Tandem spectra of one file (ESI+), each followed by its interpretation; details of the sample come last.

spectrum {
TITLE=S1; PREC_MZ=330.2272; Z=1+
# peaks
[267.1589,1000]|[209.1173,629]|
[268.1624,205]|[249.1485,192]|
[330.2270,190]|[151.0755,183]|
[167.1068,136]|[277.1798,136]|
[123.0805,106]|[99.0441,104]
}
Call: Likely formula C17H28O5 ([M+NH4]+, ion C17H32NO5+). Retention time: 2.3 min.
Peak formulas, by exact mass: 330.2270: precursor | 277.1798: C17H25O3+ loss of 2 H2O + NH3 | 267.1589: C15H23O4+ loss of C2H9NO | 249.1485: C15H21O3+ loss of C2H11NO2 | 167.1068: C10H15O2+ | 151.0755: C9H11O2+ | 123.0805: C8H11O+ | 99.0441: C5H7O2+
Chance of each structure for C17H28O5 [M+NH4]+: Arteether, CCOC1OC2OC3(C)CCC4C(C)CCC(C1C)C24OO3: 22% | none of these: 78%

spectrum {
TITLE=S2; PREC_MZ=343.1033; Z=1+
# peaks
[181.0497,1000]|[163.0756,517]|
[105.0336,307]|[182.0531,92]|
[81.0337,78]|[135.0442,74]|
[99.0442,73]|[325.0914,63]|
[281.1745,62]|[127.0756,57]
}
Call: Tentatively COc1cc(C(=O)OCC2OC(O)C(O)C(O)C2O)cc(OC)c1O or a related isomer (C15H20O10, [M+H-H2O]+). Class: Tannins. Retention time: 2.4 min.
Peak formulas, by exact mass: 325.0914: C15H17O8+ loss of H2O | 181.0497: C9H9O4+ | 163.0756: C10H11O2+ | 135.0442: C8H7O2+ | 127.0756: C7H11O2+ | 105.0336: C7H5O+ | 99.0442: C5H7O2+ | 81.0337: C5H5O+
Chance of each structure: COc1cc(C(=O)OCC2OC(O)C(O)C(O)C2O)cc(OC)c1O as [M+H-H2O]+: 52% | Benzoic acid + 1O, 2MeO, O-Hex, COc1cc(C(=O)OC2OC(CO)C(O)C(O)C2O)cc(OC)c1O as [M+H-H2O]+: 9% | COc1cc2cc(OC)c1OC1OC(COC2=O)C(O)C(O)C1O as [M+H]+: 3% | none of these: 36%

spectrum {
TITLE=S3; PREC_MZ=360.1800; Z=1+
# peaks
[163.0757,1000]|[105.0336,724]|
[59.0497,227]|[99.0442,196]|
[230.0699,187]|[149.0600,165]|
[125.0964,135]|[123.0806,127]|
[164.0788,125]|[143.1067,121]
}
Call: Likely formula C20H22O5 ([M+NH4]+, ion C20H26NO5+). Retention time: 2.4 min.
Peak formulas, by exact mass: 163.0757: C10H11O2+ | 149.0600: C9H9O2+ | 143.1067: C8H15O2+ | 125.0964: C8H13O+ | 123.0806: C8H11O+ | 105.0336: C7H5O+ | 99.0442: C5H7O2+ | 59.0497: C3H7O+
Chance of each structure for C20H22O5 [M+NH4]+: Di(propylene glycol) dibenzoate, CC(COCC(C)OC(=O)c1ccccc1)OC(=O)c1ccccc1: 30% | 2-(2-benzoyloxypropoxy)propyl benzoate, CC(COC(=O)c1ccccc1)OCC(C)OC(=O)c1ccccc1: 21% | 3-(3-benzoyloxypropoxy)propyl benzoate, O=C(OCCCOCCCOC(=O)c1ccccc1)c1ccccc1: 9% | 2-(1-benzoyloxypropan-2-yloxy)propyl benzoate, CC(COC(=O)c1ccccc1)OC(C)COC(=O)c1ccccc1: 6% | none of these: 34%

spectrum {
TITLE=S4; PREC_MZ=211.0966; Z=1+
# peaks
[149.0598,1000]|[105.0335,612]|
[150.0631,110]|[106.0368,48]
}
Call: Tentatively 2-(2-Hydroxyethoxy)ethyl benzoate, O=C(OCCOCCO)c1ccccc1 or a related isomer (C11H14O4, [M+H]+). Class: Benzene and substituted derivatives. Retention time: 2.5 min.
Peak formulas, by exact mass: 149.0598: C9H9O2+ loss of C2H6O2 | 105.0335: C7H5O+
Chance of each structure for C11H14O4 [M+H]+: 2-(2-Hydroxyethoxy)ethyl benzoate, O=C(OCCOCCO)c1ccccc1: 44% | none of these: 56%

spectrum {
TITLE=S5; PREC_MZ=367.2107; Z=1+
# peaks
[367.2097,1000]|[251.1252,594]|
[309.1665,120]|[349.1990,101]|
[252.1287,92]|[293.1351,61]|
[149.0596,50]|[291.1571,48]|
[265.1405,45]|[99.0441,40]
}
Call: Probably not a sample metabolite as such: magnesium adduct ion, MgC16H36O5Cl+. Retention time: 2.5 min.

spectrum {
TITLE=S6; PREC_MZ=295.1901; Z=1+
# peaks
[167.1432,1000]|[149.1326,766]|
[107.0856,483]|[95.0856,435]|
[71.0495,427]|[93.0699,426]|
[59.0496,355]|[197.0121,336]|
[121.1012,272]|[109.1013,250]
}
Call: Likely formula C17H26O4 ([M+H]+, ion C17H27O4+). Retention time: 2.5 min.
Peak formulas, by exact mass: 167.1432: C11H19O+ | 149.1326: C11H17+ | 121.1012: C9H13+ | 109.1013: C8H13+ | 107.0856: C8H11+ | 95.0856: C7H11+ | 93.0699: C7H9+ | 71.0495: C4H7O+ | 59.0496: C3H7O+

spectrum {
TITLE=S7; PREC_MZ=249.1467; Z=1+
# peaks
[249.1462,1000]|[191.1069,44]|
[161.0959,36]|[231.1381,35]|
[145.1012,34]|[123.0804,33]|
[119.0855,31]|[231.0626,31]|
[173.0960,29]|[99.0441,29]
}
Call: Candidate ion formulas, none certain: C15H21O3+, score 0.85. If C15H21O3+: fragment formulas: 231.1381 C15H19O2+, 191.1069 C12H15O2+, 173.0960 C12H13O+, 161.0959 C11H13O+, 145.1012 C11H13+, 123.0804 C8H11O+, 119.0855 C9H11+, 99.0441 C5H7O2+. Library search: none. Retention time: 2.5 min.

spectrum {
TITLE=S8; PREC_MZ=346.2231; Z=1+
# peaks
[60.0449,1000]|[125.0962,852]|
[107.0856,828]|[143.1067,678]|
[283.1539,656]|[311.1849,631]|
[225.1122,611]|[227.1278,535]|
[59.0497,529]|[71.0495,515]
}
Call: Ion formula probably C17H32NO6+. A better scan would help confirm this. Retention time: 2.5 min.
Peak formulas, by exact mass: 311.1849: C17H27O5+ loss of H2O + NH3 | 283.1539: C15H23O5+ loss of C2H9NO | 227.1278: C12H19O4+ | 143.1067: C8H15O2+ | 125.0962: C8H13O+ | 107.0856: C8H11+ | 71.0495: C4H7O+ | 59.0497: C3H7O+

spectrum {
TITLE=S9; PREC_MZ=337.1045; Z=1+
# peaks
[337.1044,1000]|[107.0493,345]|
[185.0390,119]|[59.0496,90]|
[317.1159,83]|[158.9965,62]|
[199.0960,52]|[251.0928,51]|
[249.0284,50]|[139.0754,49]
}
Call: Likely formula C18H18O5 ([M+Na]+, ion C18H18NaO5+). A better scan would help confirm this. Retention time: 2.6 min.
Peak formulas, by exact mass: 337.1044: precursor | 251.0928: C13H15O5+ loss of C5H3Na | 199.0960: C10H15O4+ | 139.0754: C8H11O2+ | 107.0493: C7H7O+ | 59.0496: C3H7O+

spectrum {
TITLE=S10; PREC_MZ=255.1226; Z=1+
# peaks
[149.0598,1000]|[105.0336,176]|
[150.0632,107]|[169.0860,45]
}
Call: [M+H]+ of C13H18O5, probably 2-[2-(2-hydroxyethoxy)ethoxy]ethyl benzoate, O=C(OCCOCCOCCO)c1ccccc1. Class: Benzene and substituted derivatives. Retention time: 2.6 min.
Peak formulas, by exact mass: 169.0860: C9H13O3+ loss of C4H6O2 | 149.0598: C9H9O2+ (piece *CCOC(=O)c1ccccc1) | 105.0336: C7H5O+ benzoyl
Chance of each structure for C13H18O5 [M+H]+: 2-[2-(2-hydroxyethoxy)ethoxy]ethyl benzoate, O=C(OCCOCCOCCO)c1ccccc1: 79% | none of these: 21%

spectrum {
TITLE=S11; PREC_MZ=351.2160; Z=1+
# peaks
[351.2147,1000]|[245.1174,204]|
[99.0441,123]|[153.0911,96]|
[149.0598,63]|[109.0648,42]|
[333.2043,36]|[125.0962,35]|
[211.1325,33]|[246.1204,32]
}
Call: Ion formula C20H31O5+; adduct and structure open. A better scan would help confirm this. Retention time: 2.6 min.
Peak formulas, by exact mass: 351.2147: precursor | 333.2043: C20H29O4+ loss of H2O | 211.1325: C12H19O3+ | 153.0911: C9H13O2+ | 149.0598: C9H9O2+ | 125.0962: C8H13O+ | 109.0648: C7H9O+ | 99.0441: C5H7O2+

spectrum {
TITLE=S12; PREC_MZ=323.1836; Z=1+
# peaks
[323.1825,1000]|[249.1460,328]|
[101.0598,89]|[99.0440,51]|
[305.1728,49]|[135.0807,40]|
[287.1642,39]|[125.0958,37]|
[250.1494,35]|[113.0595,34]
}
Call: Ion formula probably C16H28NaO5+. Retention time: 2.7 min.
Peak formulas, by exact mass: 323.1825: precursor | 305.1728: C16H26NaO4+ loss of H2O | 249.1460: C13H22NaO3+ loss of C3H6O2 | 135.0807: C9H11O+ | 125.0958: C8H13O+ | 113.0595: C6H9O2+ | 101.0598: C5H9O2+ | 99.0440: C5H7O2+

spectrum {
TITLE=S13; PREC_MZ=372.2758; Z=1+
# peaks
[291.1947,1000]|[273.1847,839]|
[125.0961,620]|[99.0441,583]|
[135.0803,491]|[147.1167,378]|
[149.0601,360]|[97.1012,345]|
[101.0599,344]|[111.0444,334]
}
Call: Ion formula probably C20H38NO5+. A better scan would help confirm this. Retention time: 2.7 min.
Peak formulas, by exact mass: 291.1947: C18H27O3+ loss of C2H11NO2 | 273.1847: C18H25O2+ loss of C2H13NO3 | 149.0601: C9H9O2+ | 147.1167: C11H15+ | 135.0803: C9H11O+ | 125.0961: C8H13O+ | 111.0444: C6H7O2+ | 101.0599: C5H9O2+ | 99.0441: C5H7O2+ | 97.1012: C7H13+

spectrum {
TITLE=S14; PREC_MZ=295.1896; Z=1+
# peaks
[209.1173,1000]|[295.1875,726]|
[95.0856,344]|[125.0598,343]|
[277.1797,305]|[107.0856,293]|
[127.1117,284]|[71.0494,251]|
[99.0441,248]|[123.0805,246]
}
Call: Mass differences fit H2O to 277.1797. Candidate ion formulas, none certain: C17H27O4+, score 0.90. Top candidate: [M+H]+ of C17H26O4. If C17H27O4+: fragments: 277.1797 C17H25O3+, 209.1173 C12H17O3+, 127.1117 C8H15O+, 125.0598 C7H9O2+, 123.0805 C8H11O+, 107.0856 C8H11+, 99.0441 C5H7O2+, 95.0856 C7H11+, 71.0494 C4H7O+. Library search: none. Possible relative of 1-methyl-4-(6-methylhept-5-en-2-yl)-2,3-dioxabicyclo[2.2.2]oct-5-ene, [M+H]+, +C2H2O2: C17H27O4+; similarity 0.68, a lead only. Retention time: 2.7 min.

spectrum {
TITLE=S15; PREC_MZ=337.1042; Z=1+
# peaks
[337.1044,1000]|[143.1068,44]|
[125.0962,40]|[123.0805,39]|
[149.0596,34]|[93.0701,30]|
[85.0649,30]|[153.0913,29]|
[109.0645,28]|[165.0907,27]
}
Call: Ion formula probably C18H18NaO5+. Retention time: 2.7 min.
Peak formulas, by exact mass: 337.1044: precursor | 165.0907: C10H13O2+ | 153.0913: C9H13O2+ | 149.0596: C9H9O2+ | 125.0962: C8H13O+ | 123.0805: C8H11O+ | 109.0645: C7H9O+ | 93.0701: C7H9+ | 85.0649: C5H9O+

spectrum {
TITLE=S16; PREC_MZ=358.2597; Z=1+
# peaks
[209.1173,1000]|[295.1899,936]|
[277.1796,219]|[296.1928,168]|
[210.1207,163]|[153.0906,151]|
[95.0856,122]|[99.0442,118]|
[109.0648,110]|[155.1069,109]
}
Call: Likely formula C19H32O5 ([M+NH4]+, ion C19H36NO5+). A better scan would help confirm this. Retention time: 2.7 min.
Peak formulas, by exact mass: 295.1899: C17H27O4+ loss of C2H9NO | 277.1796: C17H25O3+ loss of C2H11NO2 | 155.1069: C9H15O2+ | 153.0906: C9H13O2+ | 109.0648: C7H9O+ | 99.0442: C5H7O2+ | 95.0856: C7H11+

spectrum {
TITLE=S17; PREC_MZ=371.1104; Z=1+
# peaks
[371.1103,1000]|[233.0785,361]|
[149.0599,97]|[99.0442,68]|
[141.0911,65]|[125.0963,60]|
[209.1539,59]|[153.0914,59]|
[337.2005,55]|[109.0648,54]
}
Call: Likely formula C18H20O7 ([M+Na]+, ion C18H20NaO7+). Retention time: 2.8 min.
Peak formulas, by exact mass: 371.1103: precursor | 233.0785: C11H14NaO4+ | 153.0914: C9H13O2+ | 149.0599: C9H9O2+ | 141.0911: C8H13O2+ | 125.0963: C8H13O+ | 109.0648: C7H9O+ | 99.0442: C5H7O2+

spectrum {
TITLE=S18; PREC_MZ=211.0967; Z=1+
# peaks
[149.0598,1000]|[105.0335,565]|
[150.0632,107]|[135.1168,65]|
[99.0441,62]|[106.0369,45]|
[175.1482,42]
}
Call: Tentatively 2-(2-Hydroxyethoxy)ethyl benzoate, O=C(OCCOCCO)c1ccccc1 or a related isomer (C11H14O4, [M+H]+). Retention time: 2.8 min.
Peak formulas, by exact mass: 149.0598: C9H9O2+ loss of C2H6O2 | 105.0335: C7H5O+ | 99.0441: C5H7O2+
Chance of each structure for C11H14O4 [M+H]+: 2-(2-Hydroxyethoxy)ethyl benzoate, O=C(OCCOCCO)c1ccccc1: 22% | none of these: 78%

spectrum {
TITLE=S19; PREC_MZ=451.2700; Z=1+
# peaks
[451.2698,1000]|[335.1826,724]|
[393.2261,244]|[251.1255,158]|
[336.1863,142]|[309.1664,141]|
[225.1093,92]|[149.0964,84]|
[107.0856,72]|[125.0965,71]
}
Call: By mass alone: 107.0856 C8H11+. Formula: undetermined. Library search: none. Retention time: 2.9 min.

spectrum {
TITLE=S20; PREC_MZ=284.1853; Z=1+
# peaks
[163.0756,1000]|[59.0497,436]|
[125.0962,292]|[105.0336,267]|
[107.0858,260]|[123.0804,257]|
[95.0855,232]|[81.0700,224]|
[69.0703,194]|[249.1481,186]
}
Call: Likely formula C15H22O4 ([M+NH4]+, ion C15H26NO4+). Retention time: 3.1 min.
Peak formulas, by exact mass: 249.1481: C15H21O3+ loss of H2O + NH3 | 125.0962: C8H13O+ | 123.0804: C8H11O+ | 107.0858: C8H11+ | 105.0336: C7H5O+ | 95.0855: C7H11+ | 81.0700: C6H9+ | 69.0703: C5H9+ | 59.0497: C3H7O+

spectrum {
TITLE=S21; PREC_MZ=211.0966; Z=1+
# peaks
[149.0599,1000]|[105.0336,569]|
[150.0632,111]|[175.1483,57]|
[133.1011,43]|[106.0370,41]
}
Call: Tentatively 2-(2-Hydroxyethoxy)ethyl benzoate, O=C(OCCOCCO)c1ccccc1 or a related isomer (C11H14O4, [M+H]+). Class: Benzene and substituted derivatives. Retention time: 3.1 min.
Peak formulas, by exact mass: 149.0599: C9H9O2+ loss of C2H6O2 | 133.1011: C10H13+ loss of CH2O4 | 105.0336: C7H5O+
Chance of each structure for C11H14O4 [M+H]+: 2-(2-Hydroxyethoxy)ethyl benzoate, O=C(OCCOCCO)c1ccccc1: 44% | none of these: 56%

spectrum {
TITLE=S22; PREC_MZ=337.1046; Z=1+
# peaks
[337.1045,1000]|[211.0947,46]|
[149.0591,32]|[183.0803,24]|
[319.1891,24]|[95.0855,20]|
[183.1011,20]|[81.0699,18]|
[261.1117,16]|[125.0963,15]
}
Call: Ion formula probably C18H18NaO5+. Retention time: 3.1 min.
Peak formulas, by exact mass: 337.1045: precursor | 183.1011: C10H15O3+ | 183.0803: C13H11O+ | 149.0591: C9H9O2+ | 125.0963: C8H13O+ | 95.0855: C7H11+ | 81.0699: C6H9+

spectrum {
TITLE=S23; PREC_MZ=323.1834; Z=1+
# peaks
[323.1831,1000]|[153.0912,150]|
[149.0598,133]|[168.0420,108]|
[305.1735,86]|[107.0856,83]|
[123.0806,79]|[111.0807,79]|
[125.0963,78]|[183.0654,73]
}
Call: Ion formula probably C18H27O5+. A better scan would help confirm this. Retention time: 3.2 min.
Peak formulas, by exact mass: 323.1831: precursor | 305.1735: C18H25O4+ loss of H2O | 183.0654: C9H11O4+ | 168.0420: C8H8O4+• | 153.0912: C9H13O2+ | 149.0598: C9H9O2+ | 125.0963: C8H13O+ | 123.0806: C8H11O+ | 111.0807: C7H11O+ | 107.0856: C8H11+

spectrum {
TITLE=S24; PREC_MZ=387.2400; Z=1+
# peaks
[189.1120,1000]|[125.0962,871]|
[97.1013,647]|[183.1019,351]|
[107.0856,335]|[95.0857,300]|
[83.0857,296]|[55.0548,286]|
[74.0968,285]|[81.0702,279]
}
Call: Ion formula probably C20H35O7+. Retention time: 3.2 min.
Peak formulas, by exact mass: 189.1120: C9H17O4+ | 183.1019: C10H15O3+ | 125.0962: C8H13O+ | 107.0856: C8H11+ | 97.1013: C7H13+ | 95.0857: C7H11+ | 83.0857: C6H11+ | 81.0702: C6H9+ | 55.0548: C4H7+

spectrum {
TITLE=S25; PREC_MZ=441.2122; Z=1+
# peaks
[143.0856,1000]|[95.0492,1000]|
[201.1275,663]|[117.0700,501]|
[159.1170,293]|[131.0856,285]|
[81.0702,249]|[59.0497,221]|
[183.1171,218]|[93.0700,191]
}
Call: Likely formula C22H32O9 ([M+H]+, ion C22H33O9+). Retention time: 3.2 min.
Peak formulas, by exact mass: 201.1275: C14H17O+ | 183.1171: C14H15+ | 159.1170: C12H15+ | 143.0856: C11H11+ | 131.0856: C10H11+ | 117.0700: C9H9+ | 95.0492: C6H7O+ | 93.0700: C7H9+ | 81.0702: C6H9+ | 59.0497: C3H7O+

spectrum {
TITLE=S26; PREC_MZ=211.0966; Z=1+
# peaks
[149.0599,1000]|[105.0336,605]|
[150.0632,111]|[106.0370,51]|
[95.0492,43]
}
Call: Tentatively 2-(2-Hydroxyethoxy)ethyl benzoate, O=C(OCCOCCO)c1ccccc1 or a related isomer (C11H14O4, [M+H]+). Class: Benzene and substituted derivatives. Retention time: 3.3 min.
Peak formulas, by exact mass: 149.0599: C9H9O2+ loss of C2H6O2 | 105.0336: C7H5O+ | 95.0492: C6H7O+
Chance of each structure for C11H14O4 [M+H]+: 2-(2-Hydroxyethoxy)ethyl benzoate, O=C(OCCOCCO)c1ccccc1: 44% | none of these: 56%

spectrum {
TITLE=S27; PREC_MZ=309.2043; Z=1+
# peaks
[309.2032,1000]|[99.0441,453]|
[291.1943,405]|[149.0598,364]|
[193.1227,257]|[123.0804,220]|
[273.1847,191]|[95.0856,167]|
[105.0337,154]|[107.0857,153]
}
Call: Mass differences fit H2O to 291.1943, 2 H2O to 273.1847. Candidate ion formulas, none certain: C18H29O4+, score 0.85. If C18H29O4+: fragment formulas: 291.1943 C18H27O3+, 273.1847 C18H25O2+, 193.1227 C12H17O2+, 149.0598 C9H9O2+, 123.0804 C8H11O+, 107.0857 C8H11+, 105.0337 C7H5O+, 99.0441 C5H7O2+, 95.0856 C7H11+. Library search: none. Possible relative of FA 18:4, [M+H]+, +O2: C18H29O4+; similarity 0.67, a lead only. Retention time: 3.3 min.

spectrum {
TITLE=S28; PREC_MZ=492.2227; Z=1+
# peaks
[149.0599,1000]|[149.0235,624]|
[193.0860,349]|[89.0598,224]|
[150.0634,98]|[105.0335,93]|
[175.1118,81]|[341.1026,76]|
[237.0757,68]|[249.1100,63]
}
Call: Likely formula C25H30O9 ([M+NH4]+, ion C25H34NO9+). Retention time: 3.3 min.
Peak formulas, by exact mass: 237.0757: C12H13O5+ | 193.0860: C11H13O3+ | 175.1118: C12H15O+ | 149.0599: C9H9O2+ | 149.0235: C8H5O3+ | 105.0335: C7H5O+ | 89.0598: C4H9O2+

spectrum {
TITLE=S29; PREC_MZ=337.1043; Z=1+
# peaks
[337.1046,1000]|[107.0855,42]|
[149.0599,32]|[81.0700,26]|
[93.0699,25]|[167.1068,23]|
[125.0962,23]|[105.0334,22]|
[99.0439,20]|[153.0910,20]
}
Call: Ion formula probably C18H18NaO5+. Retention time: 3.3 min.
Peak formulas, by exact mass: 337.1046: precursor | 167.1068: C10H15O2+ | 153.0910: C9H13O2+ | 149.0599: C9H9O2+ | 125.0962: C8H13O+ | 107.0855: C8H11+ | 105.0334: C7H5O+ | 99.0439: C5H7O2+ | 93.0699: C7H9+ | 81.0700: C6H9+

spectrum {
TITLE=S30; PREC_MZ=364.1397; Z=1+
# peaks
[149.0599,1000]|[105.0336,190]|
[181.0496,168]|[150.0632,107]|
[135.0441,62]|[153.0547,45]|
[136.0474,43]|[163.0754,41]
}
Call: Likely formula C18H18O7 ([M+NH4]+, ion C18H22NO7+). Retention time: 3.4 min.
Peak formulas, by exact mass: 181.0496: C9H9O4+ | 163.0754: C10H11O2+ | 153.0547: C8H9O3+ | 149.0599: C9H9O2+ | 135.0441: C8H7O2+ | 105.0336: C7H5O+

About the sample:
Organism: Homo sapiens
Instrument: Q Exactive
Method: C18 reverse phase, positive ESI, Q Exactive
Time: day 5
Material: arm skin swab
Extract: ethanol-water (9:1)
Keywords: SEED, untargeted metabolomics, fecal
